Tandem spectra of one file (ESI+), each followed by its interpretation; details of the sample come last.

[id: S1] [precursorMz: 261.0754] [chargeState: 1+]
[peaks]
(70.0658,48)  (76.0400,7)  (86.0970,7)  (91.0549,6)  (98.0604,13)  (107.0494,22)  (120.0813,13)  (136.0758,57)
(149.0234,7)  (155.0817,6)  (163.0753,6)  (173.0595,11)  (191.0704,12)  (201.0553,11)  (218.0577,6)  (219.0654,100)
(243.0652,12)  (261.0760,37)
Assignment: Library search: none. Formula: undetermined. Losses from the precursor: H2O to 243.0652, C2H2O to 219.0654, C2H4O2 to 201.0553. Fragments with one fitting formula: 155.0817 C7H11N2O2+, 107.0494 C7H7O+, 98.0604 C5H8NO+, 91.0549 C7H7+, 86.0970 C5H12N+, 76.0400 C2H6NO2+, 70.0658 C4H8N+. RT = 78 s

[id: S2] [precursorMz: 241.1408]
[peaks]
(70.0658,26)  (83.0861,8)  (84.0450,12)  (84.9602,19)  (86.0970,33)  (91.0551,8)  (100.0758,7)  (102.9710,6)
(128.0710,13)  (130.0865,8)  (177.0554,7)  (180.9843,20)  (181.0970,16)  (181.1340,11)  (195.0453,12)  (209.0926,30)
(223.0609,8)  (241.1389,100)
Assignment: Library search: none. Formula: undetermined. Fragments with one fitting formula: 83.0861 C6H11+. RT = 79 s

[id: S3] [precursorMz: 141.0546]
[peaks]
(71.0499,18) [C4H7O+ loss of C3H2O2]  (81.0341,48) [C5H5O+ loss of C2H4O2]  (81.0704,17)  (86.0041,29)  (95.0093,8)  (95.0497,29) [C6H7O+ loss of CH2O2]  (95.0860,16)  (109.0288,92) [C6H5O2+ loss of CH4O]
(112.9668,13)  (113.0600,32) [C6H9O2+ loss of CO]  (116.9723,85)  (117.9810,10)  (118.9678,10)  (123.0443,32) [C7H7O2+ loss of H2O]  (130.9776,11)  (132.9675,9)
(135.9564,16)  (141.0550,100) [precursor]
Assignment: C7H9O3+; most likely C7H8O3 as [M+H]+. No structure assigned. RT = 82 s

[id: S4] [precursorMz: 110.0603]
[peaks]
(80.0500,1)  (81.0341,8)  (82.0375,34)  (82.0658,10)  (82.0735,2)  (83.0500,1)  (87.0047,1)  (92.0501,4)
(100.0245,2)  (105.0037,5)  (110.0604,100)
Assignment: C6H8NO+; most likely C6H7NO as [M+H]+. No structure assigned. RT = 101 s

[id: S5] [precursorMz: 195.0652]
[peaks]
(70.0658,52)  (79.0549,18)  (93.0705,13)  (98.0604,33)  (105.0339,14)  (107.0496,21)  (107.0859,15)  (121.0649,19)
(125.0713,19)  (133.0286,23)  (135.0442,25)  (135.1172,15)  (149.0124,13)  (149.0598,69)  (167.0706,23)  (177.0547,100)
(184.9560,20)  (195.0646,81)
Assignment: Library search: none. Formula: undetermined. Losses from the precursor: H2O to 177.0547, CO to 167.0706, CH2O2 to 149.0598, C2H4O2 to 135.0442. Fragments with one fitting formula: 125.0713 C6H9N2O+, 121.0649 C8H9O+, 107.0859 C8H11+, 107.0496 C7H7O+, 93.0705 C7H9+, 79.0549 C6H7+. RT = 102 s

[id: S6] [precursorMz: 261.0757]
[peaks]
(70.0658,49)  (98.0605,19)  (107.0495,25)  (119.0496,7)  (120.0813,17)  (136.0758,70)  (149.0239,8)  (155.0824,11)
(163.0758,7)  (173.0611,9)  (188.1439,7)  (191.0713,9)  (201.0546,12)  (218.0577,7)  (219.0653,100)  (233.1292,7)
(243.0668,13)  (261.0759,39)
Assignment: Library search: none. Formula: undetermined. Losses from the precursor: H2O to 243.0668, C2H2O to 219.0653, C2H4O2 to 201.0546. Fragments with one fitting formula: 155.0824 C7H11N2O2+, 107.0495 C7H7O+, 98.0605 C5H8NO+, 70.0658 C4H8N+. RT = 102 s

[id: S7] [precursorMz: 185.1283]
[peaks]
(70.0659,31) [C4H8N+]  (72.0452,11) [C3H6NO+]  (84.0450,13) [C4H6NO+]  (86.0970,100) [C5H12N+ loss of C4H5NO2]  (97.0289,55) [C5H5O2+ loss of C4H12N2]  (111.0445,10) [C6H7O2+ loss of C3H10N2]  (112.1124,25) [C7H14N+ loss of C2H3NO2]  (114.0916,21) [C6H12NO+ loss of C3H5NO]
(116.9725,17)  (117.9800,15)  (125.0237,10)  (132.9670,11)  (139.0392,17)  (140.1071,41) [C8H14NO+ loss of CH3NO]  (157.0329,15)  (157.0973,7) [C7H13N2O2+ loss of C2H4]
(157.1338,12) [C8H17N2O+ loss of CO]  (185.1285,47) [precursor]
Assignment: C9H17N2O2+; most likely C9H16N2O2 as [M+H]+. No structure assigned. Class: Carboxylic acids and derivatives. RT = 102 s

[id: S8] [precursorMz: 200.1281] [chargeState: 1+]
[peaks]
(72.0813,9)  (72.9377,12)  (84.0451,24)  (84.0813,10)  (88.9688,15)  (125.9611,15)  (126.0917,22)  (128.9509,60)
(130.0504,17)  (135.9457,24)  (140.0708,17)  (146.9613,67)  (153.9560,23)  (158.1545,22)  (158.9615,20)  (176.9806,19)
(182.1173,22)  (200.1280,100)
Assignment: Composition C10H18NO3+; not identified further. This scan alone may not settle the call. Much of the strong signal is not assigned to this ion. RT = 111 s

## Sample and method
MS platform: Q Exactive
Run type: blank
Project: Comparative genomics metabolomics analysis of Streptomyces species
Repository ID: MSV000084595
